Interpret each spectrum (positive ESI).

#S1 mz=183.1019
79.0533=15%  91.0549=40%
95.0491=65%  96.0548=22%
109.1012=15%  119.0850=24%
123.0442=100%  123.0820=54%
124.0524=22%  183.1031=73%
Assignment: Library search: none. No confident formula. Neutral losses: CH2O2 + H2O to 119.0850, C2H2O3 to 109.1012. Low-mass fragments fit 119.0850 C9H11+, 109.1012 C8H13+, 91.0549 C7H7+. Elutes at 2.8 min.

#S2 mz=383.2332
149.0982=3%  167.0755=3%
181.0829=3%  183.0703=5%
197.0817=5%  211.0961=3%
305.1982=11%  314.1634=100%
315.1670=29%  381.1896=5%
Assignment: Likely formula C23H30N2O3 ([M+H]+, ion C23H31N2O3+). This scan alone may not settle the call. Elutes at 3.2 min.
Candidates for C23H30N2O3 [M+H]+, with the chance of each: 0.14 C=CC(C)(C)c1[nH]c2cccc3c2c1CC1N(C)CC(C)C(OC(C)=O)C31O (in silico) | 0.86 not listed

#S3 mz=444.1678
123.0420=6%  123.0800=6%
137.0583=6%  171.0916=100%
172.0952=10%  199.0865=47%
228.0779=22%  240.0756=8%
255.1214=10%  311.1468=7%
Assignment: Tentatively BRD-K35234321-001-01-9, CC1C(=O)N2c3ccccc3C3(O)CC4C(=O)NC(C)(c5nc6ccccc6c(=O)n54)N1C23 (C24H21N5O4, [M+H]+). Class: Diazanaphthalenes. Elutes at 3.8 min.
Peaks: 171.0916 C11H11N2+ | 199.0865 C12H11N2O+ | 240.0756 C13H10N3O2+
Candidates for C24H21N5O4 [M+H]+, with the chance of each: 0.51 BRD-K35234321-001-01-9, CC1C(=O)N2c3ccccc3C3(O)CC4C(=O)NC(C)(c5nc6ccccc6c(=O)n54)N1C23 | 0.04 CC1NC2N(C1=O)c1ccccc1C21CC2c3nc4ccccc4c(=O)n3C(O1)C(=O)N2C | 0.03 Fumiquinazoline, CC1NC2N(C1=O)c1ccccc1C21CC2C(=O)NC(C)(O1)c1nc3ccccc3c(=O)n12 | 0.42 not listed

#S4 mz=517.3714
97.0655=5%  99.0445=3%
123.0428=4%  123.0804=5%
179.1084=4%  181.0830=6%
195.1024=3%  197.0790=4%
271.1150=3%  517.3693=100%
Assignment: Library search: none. No confident formula. Low-mass fragments fit 99.0445 C5H7O2+, 97.0655 C6H9O+. Elutes at 5.5 min.

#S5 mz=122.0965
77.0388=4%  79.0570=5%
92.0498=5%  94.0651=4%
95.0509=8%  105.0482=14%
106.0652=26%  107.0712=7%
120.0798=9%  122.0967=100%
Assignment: Likely formula C8H11N ([M+H]+, ion C8H12N+). Elutes at 6.2 min.

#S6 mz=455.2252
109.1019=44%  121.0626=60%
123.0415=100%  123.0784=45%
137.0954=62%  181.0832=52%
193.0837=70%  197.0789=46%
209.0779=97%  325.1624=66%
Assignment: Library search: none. Candidate ion formulas, none certain: C21H36NaO9+ (score 0.14, explains 78%). Low-mass fragments fit 109.1019 C8H13+. Elutes at 6.3 min.

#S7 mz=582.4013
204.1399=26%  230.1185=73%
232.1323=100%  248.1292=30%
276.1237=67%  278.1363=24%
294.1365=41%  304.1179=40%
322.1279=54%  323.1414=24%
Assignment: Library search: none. No confident formula. Elutes at 6.3 min.

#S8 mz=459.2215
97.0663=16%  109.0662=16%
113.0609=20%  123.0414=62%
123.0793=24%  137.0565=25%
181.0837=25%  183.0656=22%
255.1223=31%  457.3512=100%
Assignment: Tentative composition C20H36NaO10+. Another ion of the same compound would help confirm this. Elutes at 6.3 min.

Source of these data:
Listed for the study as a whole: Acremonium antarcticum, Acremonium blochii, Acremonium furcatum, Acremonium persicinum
Mass spectrometer: impact HD
Preparation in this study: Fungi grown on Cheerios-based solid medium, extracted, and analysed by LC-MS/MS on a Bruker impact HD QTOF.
Medium: Cheerios-based medium
Material: fungal culture extract
Data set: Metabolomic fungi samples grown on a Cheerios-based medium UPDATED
